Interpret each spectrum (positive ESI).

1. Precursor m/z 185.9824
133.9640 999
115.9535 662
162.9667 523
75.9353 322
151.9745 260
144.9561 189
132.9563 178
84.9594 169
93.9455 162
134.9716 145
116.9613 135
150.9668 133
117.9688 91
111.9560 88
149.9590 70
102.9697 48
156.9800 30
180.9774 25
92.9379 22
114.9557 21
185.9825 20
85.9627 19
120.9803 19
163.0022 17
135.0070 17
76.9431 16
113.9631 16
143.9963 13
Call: Reads as inorganic or metal-containing ion. (p = 0.80). It comes off at 0.6 min.

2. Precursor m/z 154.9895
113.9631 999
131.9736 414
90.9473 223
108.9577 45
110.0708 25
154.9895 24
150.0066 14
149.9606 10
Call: Reads as inorganic or metal-containing ion. (p = 0.80). It comes off at 0.6 min.

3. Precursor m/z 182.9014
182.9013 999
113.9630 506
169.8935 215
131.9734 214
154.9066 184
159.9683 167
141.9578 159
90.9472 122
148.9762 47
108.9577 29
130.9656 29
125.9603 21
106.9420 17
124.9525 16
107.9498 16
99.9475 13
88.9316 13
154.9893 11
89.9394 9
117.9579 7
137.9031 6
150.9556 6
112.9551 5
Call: Reads as inorganic or metal-containing ion. (p = 0.80). It comes off at 0.6 min.

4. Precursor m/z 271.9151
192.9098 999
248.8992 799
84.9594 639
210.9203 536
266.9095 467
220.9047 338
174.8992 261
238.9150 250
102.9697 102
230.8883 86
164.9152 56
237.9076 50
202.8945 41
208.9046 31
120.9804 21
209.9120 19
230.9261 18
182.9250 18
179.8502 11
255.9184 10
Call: Reads as inorganic or metal-containing ion. (p = 0.80). It comes off at 0.6 min.

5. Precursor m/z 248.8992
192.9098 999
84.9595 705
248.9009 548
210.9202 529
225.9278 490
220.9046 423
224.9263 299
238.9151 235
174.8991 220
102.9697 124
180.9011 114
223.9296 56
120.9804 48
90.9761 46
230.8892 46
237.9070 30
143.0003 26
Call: Reads as inorganic or metal-containing ion. (p = 0.80). It comes off at 0.6 min.

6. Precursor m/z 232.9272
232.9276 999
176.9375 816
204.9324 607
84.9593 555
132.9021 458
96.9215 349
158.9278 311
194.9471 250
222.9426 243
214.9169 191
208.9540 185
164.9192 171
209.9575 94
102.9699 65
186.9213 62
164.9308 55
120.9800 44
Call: Reads as inorganic or metal-containing ion. (p = 0.80). It comes off at 0.6 min.

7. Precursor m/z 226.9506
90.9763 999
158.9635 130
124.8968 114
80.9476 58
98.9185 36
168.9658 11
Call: Probably not a sample metabolite as such: salt cluster ion, C3H3O6Na4+. (p = 0.97). It comes off at 0.6 min.

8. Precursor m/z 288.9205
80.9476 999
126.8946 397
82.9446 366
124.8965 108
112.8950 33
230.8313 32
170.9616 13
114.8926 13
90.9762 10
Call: Reads as inorganic or metal-containing ion. (p = 0.80). It comes off at 0.6 min.

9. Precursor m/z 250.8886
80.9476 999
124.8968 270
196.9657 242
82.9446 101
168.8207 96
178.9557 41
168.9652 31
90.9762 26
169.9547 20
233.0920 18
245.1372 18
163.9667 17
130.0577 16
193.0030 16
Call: Reads as inorganic or metal-containing ion. (p = 0.80). It comes off at 0.6 min.

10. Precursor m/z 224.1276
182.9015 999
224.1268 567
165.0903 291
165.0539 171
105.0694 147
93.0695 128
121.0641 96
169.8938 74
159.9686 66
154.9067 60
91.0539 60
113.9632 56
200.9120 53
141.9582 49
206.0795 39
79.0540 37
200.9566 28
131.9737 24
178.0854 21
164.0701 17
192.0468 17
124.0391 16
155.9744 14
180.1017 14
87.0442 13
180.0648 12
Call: The ion is C12H18NO3+. This scan alone may not settle the call. It comes off at 0.7 min.

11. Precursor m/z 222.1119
222.1109 999 precursor
180.9008 232
163.0749 124 C10H11O2+
163.0382 99 C9H7O3+
138.0542 96 C7H8NO2+
119.0487 91 C8H7O+
178.1218 90 C11H16NO+
126.0545 55 C6H8NO2+
91.0539 43 C7H7+
204.1012 36 C12H14NO2+
135.0436 34 C8H7O2+
176.0690 23 C10H10NO2+
144.0644 22 C6H10NO3+
162.0900 22 C10H12NO+
145.0639 22 C10H9O+
162.0755 18
168.0649 17 C8H10NO3+
204.0627 14
204.0859 13
84.0441 12 C4H6NO+
178.0850 11 C10H12NO2+
119.0846 10 C9H11+
164.0715 9
198.9095 8
186.0748 7
176.1059 7
139.9619 6
198.9839 6
167.8931 6
179.9022 6
132.0647 6
96.0438 6
117.0690 5
146.0607 5
148.0750 5
110.0593 5
Call: C12H16NO3+; most likely C12H15NO3 as [M+H]+. No structure assigned. This scan alone may not settle the call. (p = 0.76). It comes off at 0.7 min.

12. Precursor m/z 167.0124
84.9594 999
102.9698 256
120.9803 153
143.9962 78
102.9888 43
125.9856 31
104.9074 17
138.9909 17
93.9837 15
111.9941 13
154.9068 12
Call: Reads as inorganic or metal-containing ion. (p = 0.80). It comes off at 0.7 min.

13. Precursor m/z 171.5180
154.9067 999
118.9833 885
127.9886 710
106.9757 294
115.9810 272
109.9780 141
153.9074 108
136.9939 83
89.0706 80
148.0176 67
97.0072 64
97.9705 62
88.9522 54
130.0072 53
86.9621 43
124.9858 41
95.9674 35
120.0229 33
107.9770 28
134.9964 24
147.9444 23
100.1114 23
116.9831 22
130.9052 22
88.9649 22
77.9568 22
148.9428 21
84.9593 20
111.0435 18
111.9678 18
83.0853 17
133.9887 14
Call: Reads as inorganic or metal-containing ion. (p = 0.80). It comes off at 0.7 min.

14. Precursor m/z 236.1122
159.0645 999 C7H11O4+
126.0544 232 C6H8NO2+
138.0544 212 C7H8NO2+
111.0434 118 C6H7O2+
218.8201 98
144.0647 92 C6H10NO3+
168.0651 80 C8H10NO3+
204.0852 73 C8H14NO5+
84.0440 65 C4H6NO+
178.0880 63
186.0744 60 C8H12NO4+
190.0848 50
218.0995 49
97.0279 27
140.0697 27
117.0539 27
158.0803 24
99.0434 24
177.0534 24
98.0595 23
101.0593 22
192.1003 20
160.0773 19
87.0434 19
218.0801 18
100.1112 16
212.9425 15
96.0438 15
182.0805 14
201.0740 13
127.0384 13
150.0540 13
143.0695 12
144.1009 12
97.0746 11
Call: C9H18NO6+; most likely C9H17NO6 as [M+H]+. No structure assigned. (p = 0.88). It comes off at 0.7 min.

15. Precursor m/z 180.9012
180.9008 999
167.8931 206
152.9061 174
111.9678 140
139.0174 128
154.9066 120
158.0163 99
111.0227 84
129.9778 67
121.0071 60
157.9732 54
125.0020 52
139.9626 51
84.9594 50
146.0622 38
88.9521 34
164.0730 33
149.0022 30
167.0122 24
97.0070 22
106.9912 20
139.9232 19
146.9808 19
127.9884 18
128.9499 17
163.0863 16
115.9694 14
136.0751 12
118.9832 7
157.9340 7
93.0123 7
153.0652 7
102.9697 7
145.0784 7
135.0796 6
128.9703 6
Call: Reads as inorganic or metal-containing ion. (p = 0.80). It comes off at 0.8 min.

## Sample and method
Source given for the study: environmental samples
MS platform: Q Exactive
Study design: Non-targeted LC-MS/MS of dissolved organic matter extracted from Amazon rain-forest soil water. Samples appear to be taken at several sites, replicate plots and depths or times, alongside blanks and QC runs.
Extract: solid phase extraction (PPL), methanol
Material: soil dissolved organic matter
Method: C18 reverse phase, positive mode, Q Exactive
Setting: Amazon rain-forest soil
Data set: Soil DOM
